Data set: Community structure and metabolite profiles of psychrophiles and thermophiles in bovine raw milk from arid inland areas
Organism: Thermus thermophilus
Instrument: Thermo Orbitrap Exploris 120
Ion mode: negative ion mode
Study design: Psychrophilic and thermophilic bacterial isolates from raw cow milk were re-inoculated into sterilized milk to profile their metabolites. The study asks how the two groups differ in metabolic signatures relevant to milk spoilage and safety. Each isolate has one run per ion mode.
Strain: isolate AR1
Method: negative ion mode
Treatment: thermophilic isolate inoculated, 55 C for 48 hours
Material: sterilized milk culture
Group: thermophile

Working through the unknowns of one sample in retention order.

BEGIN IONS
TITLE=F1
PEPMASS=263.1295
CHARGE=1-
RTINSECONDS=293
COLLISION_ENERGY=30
219.1393 100 C14H19O2- (loss of CO2)
263.1306 73 precursor
76.8192 24
221.4478 18
96.8287 17
END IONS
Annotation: Ion formula C15H19O4-; adduct and structure open. This scan alone may not settle the call.
Ranked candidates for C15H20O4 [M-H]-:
  Gamma-CEHC, Cc1c(O)cc2c(c1C)OC(C)(CCC(=O)O)CC2 (0.22)
  something else (0.78)

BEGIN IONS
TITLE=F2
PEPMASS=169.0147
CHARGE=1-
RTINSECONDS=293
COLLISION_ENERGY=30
125.0249 100 C6H5O3- (loss of CO2)
169.0151 72 precursor
134.8651 25
96.7764 13
66.1436 13
86.1979 12
END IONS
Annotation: [M-H]- of C7H6O5; best candidate, uncertain: Gallic acid, O=C(O)c1cc(O)c(O)c(O)c1.
Ranked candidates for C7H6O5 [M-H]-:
  Gallic acid, O=C(O)c1cc(O)c(O)c(O)c1 (0.52)
  Phloroglucinol carboxylic acid, O=C(O)c1c(O)cc(O)cc1O (0.08)
  something else (0.40)

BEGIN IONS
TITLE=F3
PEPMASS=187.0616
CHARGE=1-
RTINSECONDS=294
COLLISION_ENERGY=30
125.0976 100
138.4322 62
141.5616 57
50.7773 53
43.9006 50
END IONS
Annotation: Best ion formula, uncertain: C8H11O5-. This scan alone may not settle the call. Much of the strong signal is not assigned to this ion.

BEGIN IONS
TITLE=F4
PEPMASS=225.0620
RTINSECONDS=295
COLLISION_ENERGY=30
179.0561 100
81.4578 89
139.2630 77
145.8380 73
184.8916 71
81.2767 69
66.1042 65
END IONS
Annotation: Ion formula C7H13O8-; adduct and structure open. Much of the strong signal is not assigned to this ion.

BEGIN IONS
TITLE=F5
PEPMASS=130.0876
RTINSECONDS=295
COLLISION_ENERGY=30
130.0876 100 precursor
59.0140 8 C2H3O2- (loss of C4H9N)
68.9985 6 C3HO2- (loss of C3H11N)
45.7471 6
END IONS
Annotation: Ion C6H12NO2-, likely [M-H]- of C6H13NO2; structure open. This scan alone may not settle the call.

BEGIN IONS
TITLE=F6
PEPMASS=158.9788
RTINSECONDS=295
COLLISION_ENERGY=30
130.9844 100 H3O8- (loss of CO)
114.9890 35 H3O7- (loss of CO2)
46.4231 26
89.8586 24
42.3033 22
41.0688 22
END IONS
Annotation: Best ion formula, uncertain: CH3O9-.

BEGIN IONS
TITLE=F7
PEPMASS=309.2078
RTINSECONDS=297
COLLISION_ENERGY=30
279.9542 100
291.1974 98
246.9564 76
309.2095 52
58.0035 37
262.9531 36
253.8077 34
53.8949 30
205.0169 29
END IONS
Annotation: Best ion formula, uncertain: C18H29O4-. Much of the strong signal is not assigned to this ion. The spectrum may be mixed.

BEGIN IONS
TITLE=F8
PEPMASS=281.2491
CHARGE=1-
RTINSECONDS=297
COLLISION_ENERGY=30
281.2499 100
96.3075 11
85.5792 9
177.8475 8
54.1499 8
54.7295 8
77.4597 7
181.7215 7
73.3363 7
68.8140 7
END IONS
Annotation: Ion formula C18H33O2-; adduct and structure open. This scan alone may not settle the call.

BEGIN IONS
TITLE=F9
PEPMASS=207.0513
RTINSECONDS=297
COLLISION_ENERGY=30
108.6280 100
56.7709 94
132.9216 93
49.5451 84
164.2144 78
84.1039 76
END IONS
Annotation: Best ion formula, uncertain: C7H11O7-. Much of the strong signal is not assigned to this ion.

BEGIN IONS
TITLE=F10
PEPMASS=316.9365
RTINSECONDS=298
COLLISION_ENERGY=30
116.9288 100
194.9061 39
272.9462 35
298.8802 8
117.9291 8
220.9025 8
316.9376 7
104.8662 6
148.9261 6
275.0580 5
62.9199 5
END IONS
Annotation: Likely inorganic or metal-containing ion. The spectrum may be mixed.

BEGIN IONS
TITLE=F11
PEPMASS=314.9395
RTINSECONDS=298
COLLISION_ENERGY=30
270.9508 100 C12H6Cl3O- (loss of CO2)
116.9292 48
314.9387 34 precursor
51.6041 16
108.6438 14
END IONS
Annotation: Best ion formula, uncertain: C13H6Cl3O3-.
Ranked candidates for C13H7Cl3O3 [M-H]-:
  3-[5-(2,4,6-trichlorophenyl)furan-2-yl]prop-2-enoic acid, O=C(O)C=Cc1ccc(-c2c(Cl)cc(Cl)cc2Cl)o1 (0.08)
  3-chloro-4-(2,3-dichlorophenoxy)benzoic acid, O=C(O)c1ccc(Oc2cccc(Cl)c2Cl)c(Cl)c1 (0.07)
  3-[5-(2,4,5-trichlorophenyl)furan-2-yl]prop-2-enoic acid, O=C(O)C=Cc1ccc(-c2cc(Cl)c(Cl)cc2Cl)o1 (0.04)
  something else (0.81)

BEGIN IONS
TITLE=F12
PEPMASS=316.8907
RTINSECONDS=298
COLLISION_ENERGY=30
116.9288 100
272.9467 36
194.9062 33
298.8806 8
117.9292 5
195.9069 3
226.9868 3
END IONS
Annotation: Likely inorganic or metal-containing ion.

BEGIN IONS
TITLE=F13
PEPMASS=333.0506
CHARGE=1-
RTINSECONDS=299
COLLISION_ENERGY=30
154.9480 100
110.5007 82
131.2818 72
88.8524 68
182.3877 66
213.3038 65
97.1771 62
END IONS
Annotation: Likely inorganic or metal-containing ion. This scan alone may not settle the call.

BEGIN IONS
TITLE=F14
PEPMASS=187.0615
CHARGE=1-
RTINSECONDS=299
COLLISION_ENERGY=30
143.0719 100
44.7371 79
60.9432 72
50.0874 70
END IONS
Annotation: Ion formula C8H11O5-; adduct and structure open. This scan alone may not settle the call. Much of the strong signal is not assigned to this ion.

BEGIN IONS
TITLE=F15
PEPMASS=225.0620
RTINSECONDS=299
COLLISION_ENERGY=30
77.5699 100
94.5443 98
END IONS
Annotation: Ion formula C7H13O8-; adduct and structure open. This scan alone may not settle the call. Much of the strong signal is not assigned to this ion.

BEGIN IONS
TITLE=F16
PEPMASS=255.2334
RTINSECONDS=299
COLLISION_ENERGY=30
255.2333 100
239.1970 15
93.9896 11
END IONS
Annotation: Ion formula C16H31O2-; adduct and structure open. This scan alone may not settle the call. The spectrum may be mixed.

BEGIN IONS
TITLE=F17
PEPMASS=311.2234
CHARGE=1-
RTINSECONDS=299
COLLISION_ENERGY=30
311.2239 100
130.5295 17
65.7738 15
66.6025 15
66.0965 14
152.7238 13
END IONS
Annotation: Ion formula C18H31O4-; adduct and structure open. This scan alone may not settle the call.

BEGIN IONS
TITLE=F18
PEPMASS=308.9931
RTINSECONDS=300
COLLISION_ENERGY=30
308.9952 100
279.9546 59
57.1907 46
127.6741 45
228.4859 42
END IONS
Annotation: Likely inorganic or metal-containing ion. This scan alone may not settle the call.

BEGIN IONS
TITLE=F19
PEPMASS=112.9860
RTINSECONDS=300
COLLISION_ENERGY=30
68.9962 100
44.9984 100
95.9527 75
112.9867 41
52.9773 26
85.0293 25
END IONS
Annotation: [M-H]- of C2HF3O2; best candidate, uncertain: Trifluoroacetic acid, O=C(O)C(F)(F)F.

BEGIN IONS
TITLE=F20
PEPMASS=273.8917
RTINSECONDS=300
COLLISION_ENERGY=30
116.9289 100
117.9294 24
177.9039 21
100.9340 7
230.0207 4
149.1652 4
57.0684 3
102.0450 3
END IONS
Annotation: Likely inorganic or metal-containing ion. The spectrum may be mixed.

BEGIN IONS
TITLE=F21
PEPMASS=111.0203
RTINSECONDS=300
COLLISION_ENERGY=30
111.0203 100 precursor
41.9986 30 CNO- (loss of C3H3NO)
97.0499 11
END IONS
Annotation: Ion C4H3N2O2-, likely [M-H]- of C4H4N2O2; structure open. This scan alone may not settle the call.
Ranked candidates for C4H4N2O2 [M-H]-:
  Uracil, O=c1cc[nH]c(=O)[nH]1 (0.39)
  4-methylidenepyrazolidine-3,5-dione, C=C1C(=O)NNC1=O (0.03)
  something else (0.58)

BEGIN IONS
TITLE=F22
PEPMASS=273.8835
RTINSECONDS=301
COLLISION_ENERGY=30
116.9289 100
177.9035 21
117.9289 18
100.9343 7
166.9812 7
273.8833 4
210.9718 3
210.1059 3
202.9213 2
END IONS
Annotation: Likely inorganic or metal-containing ion. The spectrum may be mixed.

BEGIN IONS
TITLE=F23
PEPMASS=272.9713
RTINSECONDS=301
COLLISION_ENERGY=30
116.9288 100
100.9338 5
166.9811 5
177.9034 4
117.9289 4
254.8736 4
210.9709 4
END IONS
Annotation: Likely inorganic or metal-containing ion. The spectrum may be mixed.

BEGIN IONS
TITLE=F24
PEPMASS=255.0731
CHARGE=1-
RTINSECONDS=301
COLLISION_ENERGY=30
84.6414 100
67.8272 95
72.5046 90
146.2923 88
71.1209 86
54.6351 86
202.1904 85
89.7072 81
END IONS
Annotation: Best ion formula, uncertain: C8H15O9-. This ion alone may not settle the call. Much of the strong signal is not assigned to this ion.

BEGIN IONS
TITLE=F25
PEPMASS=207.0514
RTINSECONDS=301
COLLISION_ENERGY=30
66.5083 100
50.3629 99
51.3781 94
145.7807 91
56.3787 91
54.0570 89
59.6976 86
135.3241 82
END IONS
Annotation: Ion formula C7H11O7-; adduct and structure open. This scan alone may not settle the call. Much of the strong signal is not assigned to this ion.
